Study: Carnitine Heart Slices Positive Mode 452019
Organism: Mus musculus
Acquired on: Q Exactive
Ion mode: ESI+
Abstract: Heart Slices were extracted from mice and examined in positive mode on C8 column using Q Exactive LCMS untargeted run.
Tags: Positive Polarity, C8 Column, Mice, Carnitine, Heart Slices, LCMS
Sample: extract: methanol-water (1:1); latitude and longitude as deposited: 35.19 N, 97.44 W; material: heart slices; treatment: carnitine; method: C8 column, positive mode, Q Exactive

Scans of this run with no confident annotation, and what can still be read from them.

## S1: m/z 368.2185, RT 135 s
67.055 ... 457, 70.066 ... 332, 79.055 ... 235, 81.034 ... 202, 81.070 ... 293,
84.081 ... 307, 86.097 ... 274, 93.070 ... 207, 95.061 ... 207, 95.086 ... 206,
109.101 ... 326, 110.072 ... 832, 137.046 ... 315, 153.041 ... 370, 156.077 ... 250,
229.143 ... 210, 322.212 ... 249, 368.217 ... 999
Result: Low-mass fragments fit 156.077 C6H10N3O2+, 110.072 C5H8N3+, 109.101 C8H13+, 95.086 C7H11+, 95.061 C5H7N2+, 93.070 C7H9+, 86.097 C5H12N+, 84.081 C5H10N+, 81.070 C6H9+, 81.034 C5H5O+, 79.055 C6H7+, 70.066 C4H8N+, 67.055 C5H7+. No formula scored well. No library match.

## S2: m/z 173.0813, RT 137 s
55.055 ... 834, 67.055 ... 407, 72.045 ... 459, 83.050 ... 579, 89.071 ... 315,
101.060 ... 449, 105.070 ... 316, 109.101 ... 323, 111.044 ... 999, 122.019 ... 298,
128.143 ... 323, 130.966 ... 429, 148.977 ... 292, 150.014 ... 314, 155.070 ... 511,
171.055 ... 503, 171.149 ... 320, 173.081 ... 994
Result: Neutral losses: H2O to 155.070. Low-mass fragments fit 111.044 C6H7O2+, 105.070 C8H9+, 101.060 C5H9O2+, 83.050 C5H7O+, 67.055 C5H7+, 55.055 C4H7+. No formula scored well. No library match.

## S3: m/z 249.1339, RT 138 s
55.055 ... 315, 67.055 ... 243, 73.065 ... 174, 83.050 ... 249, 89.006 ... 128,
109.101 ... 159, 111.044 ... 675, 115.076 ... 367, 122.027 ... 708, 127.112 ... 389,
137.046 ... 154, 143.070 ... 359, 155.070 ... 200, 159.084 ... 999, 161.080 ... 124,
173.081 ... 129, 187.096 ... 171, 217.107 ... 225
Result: Low-mass fragments fit 115.076 C6H11O2+, 109.101 C8H13+, 83.050 C5H7O+, 73.065 C4H9O+, 67.055 C5H7+, 55.055 C4H7+. No formula scored well. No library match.

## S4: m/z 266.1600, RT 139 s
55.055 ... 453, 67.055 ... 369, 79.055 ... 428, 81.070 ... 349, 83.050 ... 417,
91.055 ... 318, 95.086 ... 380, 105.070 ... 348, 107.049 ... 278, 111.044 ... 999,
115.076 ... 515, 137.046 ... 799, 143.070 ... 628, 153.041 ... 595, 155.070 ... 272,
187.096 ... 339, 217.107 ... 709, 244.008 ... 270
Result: Low-mass fragments fit 115.076 C6H11O2+, 55.055 C4H7+. No formula scored well. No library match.

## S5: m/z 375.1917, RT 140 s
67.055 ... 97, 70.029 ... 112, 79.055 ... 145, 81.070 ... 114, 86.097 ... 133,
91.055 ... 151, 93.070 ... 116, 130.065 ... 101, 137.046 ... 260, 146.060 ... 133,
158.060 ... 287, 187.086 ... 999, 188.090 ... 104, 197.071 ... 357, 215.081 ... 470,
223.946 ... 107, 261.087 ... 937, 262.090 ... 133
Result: Low-mass fragments fit 130.065 C9H8N+, 93.070 C7H9+, 91.055 C7H7+, 86.097 C5H12N+, 81.070 C6H9+, 79.055 C6H7+, 70.029 C3H4NO+, 67.055 C5H7+. Ranked ion formulas (unconfirmed): C20H27N2O5+ (83% of fragment height). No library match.

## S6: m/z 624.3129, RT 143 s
56.050 ... 41 "C3H6N+", 60.081 ... 158 "C3H10N+", 70.066 ... 222 "C4H8N+", 71.073 ... 57, 72.081 ... 47 "C4H10N+",
84.045 ... 54 "C4H6NO+", 84.081 ... 146 "C5H10N+", 86.097 ... 637 "C5H12N+", 87.100 ... 36, 98.984 ... 76 "H4O4P+",
104.107 ... 831 "C5H14NO+", 105.110 ... 50, 110.071 ... 67, 125.000 ... 314 "C2H6O4P+", 129.102 ... 74,
184.073 ... 999 "C5H15NO4P+", 185.077 ... 58, 624.313 ... 88 "C28H51NO12P+ precursor"
Result: Ion formula probably C28H51NO12P+. (p = 0.67)

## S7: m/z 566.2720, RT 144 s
60.081 ... 124 "C3H10N+", 62.061 ... 134 "C2H8NO+", 67.055 ... 133 "C5H7+", 70.066 ... 176 "C4H8N+", 79.055 ... 148 "C6H7+",
81.034 ... 129 "C5H5O+", 81.070 ... 129 "C6H9+", 84.081 ... 127 "C5H10N+", 86.097 ... 598 "C5H12N+", 91.055 ... 151 "C7H7+",
93.070 ... 129 "C7H9+", 98.984 ... 219 "H4O4P+", 104.107 ... 549 "C5H14NO+", 105.070 ... 128 "C8H9+", 125.000 ... 283 "C2H6O4P+",
129.055 ... 132 "C6H9O3+", 155.010 ... 127 "C3H8O5P+", 184.073 ... 999 "C5H15NO4P+"
Result: Ion formula probably C25H45NO11P+. (p = 0.68).
Possible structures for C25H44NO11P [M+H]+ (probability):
2-(prostaglandin G2)-glycero-3-phosphoethanolamine, CCCCCC(C=CC1C2CC(OO2)C1CC=CCCCC(=O)OC(CO)COP(=O)(O)OCCN)OO (0.40)
none of these (0.60)

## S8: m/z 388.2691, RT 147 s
55.055 ... 510 "C4H7+", 67.055 ... 579 "C5H7+", 79.055 ... 999 "C6H7+", 81.034 ... 491 "C5H5O+", 81.070 ... 811 "C6H9+",
83.050 ... 470 "C5H7O+", 91.055 ... 911 "C7H7+", 93.070 ... 642 "C7H9+", 95.049 ... 492 "C6H7O+", 105.070 ... 716 "C8H9+",
107.049 ... 759 "C7H7O+", 109.065 ... 644 "C7H9O+", 111.044 ... 522 "C6H7O2+", 117.070 ... 508 "C9H9+", 119.086 ... 453 "C9H11+",
129.070 ... 469 "C10H9+", 131.086 ... 473 "C10H11+", 137.046 ... 847
Result: [M+NH4]+ of C20H34O6; a weak lead is 6-keto-PGF1a, CCCCCC(O)C=CC1C(O)CC(O)C1CC(=O)CCCCC(=O)O or something close to it. (p = 0.58).
Possible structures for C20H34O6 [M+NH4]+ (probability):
6-keto-PGF1a, CCCCCC(O)C=CC1C(O)CC(O)C1CC(=O)CCCCC(=O)O (0.47)
CCCCCC=CCC(O)C=CC(O)C1CC(O)C(CCCC(=O)O)O1 (0.05)
CCCCCC(O)C=CC1C(O)CC2OC(C(O)CCCC(=O)O)CC21 (0.03)
none of these (0.45)

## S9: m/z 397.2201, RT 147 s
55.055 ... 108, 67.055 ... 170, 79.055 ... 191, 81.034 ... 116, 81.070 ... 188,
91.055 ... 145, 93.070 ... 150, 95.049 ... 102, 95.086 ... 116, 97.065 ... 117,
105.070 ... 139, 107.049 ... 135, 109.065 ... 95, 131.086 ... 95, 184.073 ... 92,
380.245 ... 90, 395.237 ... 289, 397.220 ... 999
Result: Low-mass fragments fit 131.086 C10H11+, 109.065 C7H9O+, 107.049 C7H7O+, 105.070 C8H9+, 97.065 C6H9O+, 95.086 C7H11+, 95.049 C6H7O+, 93.070 C7H9+, 91.055 C7H7+, 81.070 C6H9+, 81.034 C5H5O+, 79.055 C6H7+, 67.055 C5H7+, 55.055 C4H7+. No formula scored well. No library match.

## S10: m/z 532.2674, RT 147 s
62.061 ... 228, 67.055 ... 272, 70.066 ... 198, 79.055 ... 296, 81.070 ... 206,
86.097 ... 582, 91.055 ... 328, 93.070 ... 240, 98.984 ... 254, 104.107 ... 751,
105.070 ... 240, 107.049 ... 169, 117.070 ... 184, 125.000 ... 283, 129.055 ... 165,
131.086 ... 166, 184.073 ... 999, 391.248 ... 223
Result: Ranked ion formulas (unconfirmed): C25H43NO9P+ (100% of fragment height). Top candidate: [M+H]+ of C25H42NO9P. If C25H43NO9P+: fragment formulas: 391.248 C23H35O5+, 184.073 C5H15NO4P+, 131.086 C10H11+, 129.055 C6H9O3+, 125.000 C2H6O4P+, 117.070 C9H9+, 107.049 C7H7O+, 105.070 C8H9+, 104.107 C5H14NO+, 98.984 H4O4P+, 93.070 C7H9+, 91.055 C7H7+, 86.097 C5H12N+, 81.070 C6H9+, 79.055 C6H7+, 70.066 C4H8N+, 67.055 C5H7+, 62.061 C2H8NO+. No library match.

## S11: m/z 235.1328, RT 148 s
58.996 ... 999, 61.011 ... 199, 67.055 ... 186 "C5H7+", 79.055 ... 293 "C6H7+", 81.034 ... 183 "C5H5O+",
81.070 ... 188 "C6H9+", 91.055 ... 338 "C7H7+", 93.070 ... 242 "C7H9+", 95.049 ... 196 "C6H7O+", 105.070 ... 239 "C8H9+",
117.070 ... 224 "C9H9+", 119.086 ... 243 "C9H11+", 121.065 ... 222 "C8H9O+", 143.085 ... 205 "C11H11+ (C3H8O3 lost)", 161.096 ... 355 "C11H13O+ (C3H6O2 lost)",
164.016 ... 251, 177.012 ... 332, 193.973 ... 195
Result: Ion formula C14H19O3+; adduct and structure open. (p = 0.95)

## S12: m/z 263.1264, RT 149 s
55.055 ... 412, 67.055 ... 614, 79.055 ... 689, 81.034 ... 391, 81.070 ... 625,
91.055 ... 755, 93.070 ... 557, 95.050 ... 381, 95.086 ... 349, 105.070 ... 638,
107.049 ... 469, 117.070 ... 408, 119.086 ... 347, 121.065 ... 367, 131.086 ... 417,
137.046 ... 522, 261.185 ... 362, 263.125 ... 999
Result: Neutral losses: C5H8O4 to 131.086, C6H10O4 to 117.070. Low-mass fragments fit 131.086 C10H11+, 119.086 C9H11+, 117.070 C9H9+, 107.049 C7H7O+, 105.070 C8H9+, 95.086 C7H11+, 95.050 C6H7O+, 93.070 C7H9+, 91.055 C7H7+, 81.070 C6H9+, 81.034 C5H5O+, 79.055 C6H7+, 67.055 C5H7+, 55.055 C4H7+. Ranked ion formulas (unconfirmed): C15H19O4+ (90% of fragment height). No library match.

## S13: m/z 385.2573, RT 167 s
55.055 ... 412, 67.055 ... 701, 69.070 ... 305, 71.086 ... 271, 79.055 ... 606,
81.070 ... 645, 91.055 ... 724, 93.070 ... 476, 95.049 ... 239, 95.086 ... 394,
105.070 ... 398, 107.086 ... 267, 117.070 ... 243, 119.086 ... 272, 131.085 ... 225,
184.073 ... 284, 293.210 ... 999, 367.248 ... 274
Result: Neutral losses: H2O to 367.248. Low-mass fragments fit 131.085 C10H11+, 119.086 C9H11+, 117.070 C9H9+, 107.086 C8H11+, 105.070 C8H9+, 95.086 C7H11+, 95.049 C6H7O+, 93.070 C7H9+, 91.055 C7H7+, 81.070 C6H9+, 79.055 C6H7+, 71.086 C5H11+, 69.070 C5H9+, 67.055 C5H7+, 55.055 C4H7+. No formula scored well. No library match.

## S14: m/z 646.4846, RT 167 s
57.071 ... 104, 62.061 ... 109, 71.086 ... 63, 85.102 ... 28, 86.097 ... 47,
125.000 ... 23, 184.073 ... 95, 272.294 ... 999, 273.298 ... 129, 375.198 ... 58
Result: Low-mass fragments fit 71.086 C5H11+, 62.061 C2H8NO+, 57.071 C4H9+. Ranked ion formulas (unconfirmed): C33H69NNaO9+ (86% of fragment height). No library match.

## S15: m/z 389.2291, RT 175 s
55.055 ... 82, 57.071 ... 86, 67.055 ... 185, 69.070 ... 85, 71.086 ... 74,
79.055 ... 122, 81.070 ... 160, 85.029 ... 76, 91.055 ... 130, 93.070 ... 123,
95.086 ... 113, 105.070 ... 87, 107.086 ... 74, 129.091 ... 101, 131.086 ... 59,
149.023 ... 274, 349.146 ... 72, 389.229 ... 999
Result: Low-mass fragments fit 131.086 C10H11+, 107.086 C8H11+, 105.070 C8H9+, 95.086 C7H11+, 93.070 C7H9+, 91.055 C7H7+, 85.029 C4H5O2+, 81.070 C6H9+, 79.055 C6H7+, 71.086 C5H11+, 69.070 C5H9+, 67.055 C5H7+, 57.071 C4H9+, 55.055 C4H7+. No formula scored well. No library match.

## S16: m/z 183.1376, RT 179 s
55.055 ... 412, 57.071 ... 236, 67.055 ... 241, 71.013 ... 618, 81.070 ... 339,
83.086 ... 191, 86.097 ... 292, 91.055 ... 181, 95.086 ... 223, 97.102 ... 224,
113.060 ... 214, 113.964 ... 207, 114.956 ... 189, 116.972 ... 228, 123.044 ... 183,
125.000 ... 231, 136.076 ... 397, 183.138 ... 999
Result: Low-mass fragments fit 113.060 C6H9O2+, 97.102 C7H13+, 95.086 C7H11+, 83.086 C6H11+, 81.070 C6H9+, 71.013 C3H3O2+, 67.055 C5H7+, 57.071 C4H9+, 55.055 C4H7+. No formula scored well. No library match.

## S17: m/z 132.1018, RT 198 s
69.070 ... 33, 86.097 ... 999 "C5H12N+ (CH2O2 lost)", 87.100 ... 71, 90.055 ... 45 "C3H8NO2+ (C3H6 lost)", 91.055 ... 126,
103.054 ... 26, 105.070 ... 119, 132.102 ... 26 "C6H14NO2+ precursor"
Result: [M+H]+ of C6H13NO2; a weak lead is Leucine, CC(C)CC(N)C(=O)O or something close to it. Class: Carboxylic acids and derivatives. (p = 0.63).
Possible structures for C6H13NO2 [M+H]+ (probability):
Leucine, CC(C)CC(N)C(=O)O (0.63)
Isoleucine, CCC(C)C(N)C(=O)O (0.05)
none of these (0.32)

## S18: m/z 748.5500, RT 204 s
60.081 ... 58 "C3H10N+", 67.055 ... 33, 71.074 ... 32, 79.055 ... 22, 81.070 ... 27,
86.097 ... 292 "C5H12N+", 91.055 ... 22, 95.086 ... 26, 98.984 ... 31, 104.107 ... 23,
125.000 ... 207 "C2H6O4P+", 184.073 ... 999 "C5H15NO4P+", 185.077 ... 64, 385.273 ... 36
Result: Likely the lipid PC 32:1;O (C40H78NO9P, [M+H]+). (p = 0.80)

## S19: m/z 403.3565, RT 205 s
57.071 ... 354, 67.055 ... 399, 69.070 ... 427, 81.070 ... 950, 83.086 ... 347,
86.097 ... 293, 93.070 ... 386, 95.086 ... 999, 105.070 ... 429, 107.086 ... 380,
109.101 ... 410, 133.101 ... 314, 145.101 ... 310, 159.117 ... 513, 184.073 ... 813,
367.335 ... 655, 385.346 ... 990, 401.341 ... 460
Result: Low-mass fragments fit 159.117 C12H15+, 145.101 C11H13+, 133.101 C10H13+, 109.101 C8H13+, 107.086 C8H11+, 105.070 C8H9+, 95.086 C7H11+, 93.070 C7H9+, 86.097 C5H12N+, 83.086 C6H11+, 81.070 C6H9+, 69.070 C5H9+, 67.055 C5H7+, 57.071 C4H9+. No formula scored well. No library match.

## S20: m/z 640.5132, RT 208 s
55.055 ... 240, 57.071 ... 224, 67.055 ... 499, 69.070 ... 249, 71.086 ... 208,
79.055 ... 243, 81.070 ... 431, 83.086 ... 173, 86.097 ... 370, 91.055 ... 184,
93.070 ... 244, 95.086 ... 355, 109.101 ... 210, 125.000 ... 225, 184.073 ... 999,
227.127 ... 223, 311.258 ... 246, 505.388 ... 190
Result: Low-mass fragments fit 109.101 C8H13+, 95.086 C7H11+, 93.070 C7H9+, 91.055 C7H7+, 86.097 C5H12N+, 83.086 C6H11+, 81.070 C6H9+, 79.055 C6H7+, 71.086 C5H11+, 69.070 C5H9+, 67.055 C5H7+, 57.071 C4H9+, 55.055 C4H7+. No formula scored well. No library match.

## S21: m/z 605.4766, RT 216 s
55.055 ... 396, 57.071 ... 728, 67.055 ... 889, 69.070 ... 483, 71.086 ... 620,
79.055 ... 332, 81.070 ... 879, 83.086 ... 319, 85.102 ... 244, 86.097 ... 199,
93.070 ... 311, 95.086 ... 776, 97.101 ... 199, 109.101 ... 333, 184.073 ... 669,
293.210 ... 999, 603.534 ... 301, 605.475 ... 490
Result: Low-mass fragments fit 109.101 C8H13+, 97.101 C7H13+, 95.086 C7H11+, 93.070 C7H9+, 86.097 C5H12N+, 85.102 C6H13+, 83.086 C6H11+, 81.070 C6H9+, 79.055 C6H7+, 71.086 C5H11+, 69.070 C5H9+, 67.055 C5H7+, 57.071 C4H9+, 55.055 C4H7+. No formula scored well. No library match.

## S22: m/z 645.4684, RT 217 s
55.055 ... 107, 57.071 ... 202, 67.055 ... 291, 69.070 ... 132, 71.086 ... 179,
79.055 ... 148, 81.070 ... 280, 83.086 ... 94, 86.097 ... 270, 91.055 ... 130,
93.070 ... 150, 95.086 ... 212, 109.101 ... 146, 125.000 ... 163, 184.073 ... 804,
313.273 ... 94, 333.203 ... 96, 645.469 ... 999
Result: Low-mass fragments fit 109.101 C8H13+, 95.086 C7H11+, 93.070 C7H9+, 91.055 C7H7+, 86.097 C5H12N+, 83.086 C6H11+, 81.070 C6H9+, 79.055 C6H7+, 71.086 C5H11+, 69.070 C5H9+, 67.055 C5H7+, 57.071 C4H9+, 55.055 C4H7+. No formula scored well. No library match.

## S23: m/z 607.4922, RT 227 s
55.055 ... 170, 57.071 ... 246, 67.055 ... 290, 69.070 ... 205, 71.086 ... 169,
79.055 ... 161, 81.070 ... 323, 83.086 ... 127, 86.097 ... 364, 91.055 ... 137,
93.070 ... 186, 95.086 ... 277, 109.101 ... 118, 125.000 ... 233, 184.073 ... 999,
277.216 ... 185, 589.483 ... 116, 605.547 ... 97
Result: Neutral losses: H2O to 589.483. Low-mass fragments fit 109.101 C8H13+, 95.086 C7H11+, 93.070 C7H9+, 91.055 C7H7+, 86.097 C5H12N+, 83.086 C6H11+, 81.070 C6H9+, 79.055 C6H7+, 71.086 C5H11+, 69.070 C5H9+, 67.055 C5H7+, 57.071 C4H9+, 55.055 C4H7+. No formula scored well. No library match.

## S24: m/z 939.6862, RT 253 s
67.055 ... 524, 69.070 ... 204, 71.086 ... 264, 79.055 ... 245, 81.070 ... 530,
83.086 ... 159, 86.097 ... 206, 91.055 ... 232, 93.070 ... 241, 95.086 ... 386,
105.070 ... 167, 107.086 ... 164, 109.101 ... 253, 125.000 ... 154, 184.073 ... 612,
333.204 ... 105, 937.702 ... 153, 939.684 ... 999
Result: Low-mass fragments fit 109.101 C8H13+, 107.086 C8H11+, 105.070 C8H9+, 95.086 C7H11+, 93.070 C7H9+, 91.055 C7H7+, 86.097 C5H12N+, 83.086 C6H11+, 81.070 C6H9+, 79.055 C6H7+, 71.086 C5H11+, 69.070 C5H9+, 67.055 C5H7+. No formula scored well. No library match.

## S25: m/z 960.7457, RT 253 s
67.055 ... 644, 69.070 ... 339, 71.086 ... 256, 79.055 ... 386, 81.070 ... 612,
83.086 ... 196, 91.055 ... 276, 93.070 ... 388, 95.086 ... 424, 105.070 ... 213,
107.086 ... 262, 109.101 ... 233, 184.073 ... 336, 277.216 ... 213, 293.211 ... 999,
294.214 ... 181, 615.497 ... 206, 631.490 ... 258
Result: Low-mass fragments fit 109.101 C8H13+, 107.086 C8H11+, 105.070 C8H9+, 95.086 C7H11+, 93.070 C7H9+, 91.055 C7H7+, 83.086 C6H11+, 81.070 C6H9+, 79.055 C6H7+, 71.086 C5H11+, 69.070 C5H9+, 67.055 C5H7+. No formula scored well. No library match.
